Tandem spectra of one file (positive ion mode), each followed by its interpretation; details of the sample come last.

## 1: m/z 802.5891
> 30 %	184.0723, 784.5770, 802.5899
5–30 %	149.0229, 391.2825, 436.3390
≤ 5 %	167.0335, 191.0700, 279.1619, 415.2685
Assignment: Ion formula probably C44H85NO9P+. Eluted at 5.1 min.

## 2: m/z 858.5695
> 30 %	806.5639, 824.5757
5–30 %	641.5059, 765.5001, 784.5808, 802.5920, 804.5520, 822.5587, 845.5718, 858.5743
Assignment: Ion formula probably C50H76N5O7+. This ion alone may not settle the call. Eluted at 5.4 min.

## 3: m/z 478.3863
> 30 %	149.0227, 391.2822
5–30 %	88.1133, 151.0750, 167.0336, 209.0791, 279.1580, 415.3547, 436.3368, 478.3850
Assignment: Ion formula probably C29H52NO4+. Confidence 0.83. Eluted at 5.3 min.
Peak formulas, by exact mass: 149.0227 = C8H5O3+ | 151.0750 = C9H11O2+ | 167.0336 = C8H7O4+ | 209.0791 = C11H13O4+ | 279.1580 = C16H23O4+ | 391.2822 = C24H39O4+ | 415.3547 = C28H47O2+ | 478.3850 = precursor

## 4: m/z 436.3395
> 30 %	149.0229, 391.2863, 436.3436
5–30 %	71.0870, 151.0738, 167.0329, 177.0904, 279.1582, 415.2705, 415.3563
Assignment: [M+NH4]+ of C26H42O4; probably Diisononyl phthalate, CC(C)CCCCCCOC(=O)c1ccccc1C(=O)OCCCCCCC(C)C or a near isomer. Likely class: Benzene and substituted derivatives. A better scan would help confirm this. Confidence 0.70. Eluted at 5.1 min.
Peak formulas, by exact mass: 149.0229 = C8H5O3+ | 167.0329 = C8H7O4+ | 177.0904 = C11H13O2+ | 279.1582 = C16H23O4+ | 436.3436 = precursor
Chance of each structure for C26H42O4 [M+NH4]+: Diisononyl phthalate, CC(C)CCCCCCOC(=O)c1ccccc1C(=O)OCCCCCCC(C)C: 70% | Bis(3,5,5-trimethylhexyl) phthalate, CC(CCOC(=O)c1ccccc1C(=O)OCCC(C)CC(C)(C)C)CC(C)(C)C: 6% | Dinonyl phthalate, CCCCCCCCCOC(=O)c1ccccc1C(=O)OCCCCCCCCC: 3% | something else: 21%

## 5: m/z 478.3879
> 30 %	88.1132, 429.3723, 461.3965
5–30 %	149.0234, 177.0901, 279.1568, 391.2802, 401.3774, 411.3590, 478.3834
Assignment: Ion formula probably C29H52NO4+. A better scan would help confirm this. Eluted at 5.2 min.

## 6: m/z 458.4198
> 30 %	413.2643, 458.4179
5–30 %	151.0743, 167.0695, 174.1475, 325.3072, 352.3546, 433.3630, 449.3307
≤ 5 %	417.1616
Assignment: Ion formula probably C27H56NO4+. A better scan would help confirm this. Eluted at 5.2 min.

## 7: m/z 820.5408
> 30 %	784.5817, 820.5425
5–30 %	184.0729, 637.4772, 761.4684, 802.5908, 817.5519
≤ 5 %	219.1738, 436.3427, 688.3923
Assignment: Ion formula probably C44H80NNaO9P+. A better scan would help confirm this. Eluted at 5.1 min.

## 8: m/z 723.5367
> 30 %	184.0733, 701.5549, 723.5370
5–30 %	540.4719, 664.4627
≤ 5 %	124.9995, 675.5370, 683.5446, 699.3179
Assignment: Ion formula C39H77N2NaO6P+; adduct and structure open. Likely class: Sphingolipids. Confidence 0.97. Eluted at 5.3 min.
Peak formulas, by exact mass: 540.4719 = C34H63NNaO2+ | 664.4627 = C36H68NNaO6P+ | 723.5370 = precursor

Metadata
Sample origin: Homo sapiens
Study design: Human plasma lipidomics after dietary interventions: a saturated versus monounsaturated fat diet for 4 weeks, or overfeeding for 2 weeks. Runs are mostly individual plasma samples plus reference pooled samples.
Sample: material: plasma
Title: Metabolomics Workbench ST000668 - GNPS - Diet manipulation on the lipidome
Keywords: Metabolomics Workbench, ST000668, MS analysis
